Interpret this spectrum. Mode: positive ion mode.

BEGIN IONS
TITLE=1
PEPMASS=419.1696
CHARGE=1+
419.1685 100 C22H27O8+ precursor
401.1554 18
373.1645 11 C21H25O6+ (loss of CH2O2)
355.1934 9
401.2068 9
355.1552 9 C21H23O5+ (loss of CH2O2 + H2O)
109.0649 9 C7H9O+
157.1016 8 C12H13+
383.1881 8
281.1538 8 C19H21O2+
END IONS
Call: Tentative composition C22H27O8+. Elutes at 375 s.

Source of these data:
Source given for the study: environmental samples
Instrument: Q Exactive
Extract: solid phase extraction (PPL), methanol
Material: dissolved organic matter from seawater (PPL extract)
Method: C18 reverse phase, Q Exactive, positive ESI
Dataset: Lab ETNP 2017 and 2018
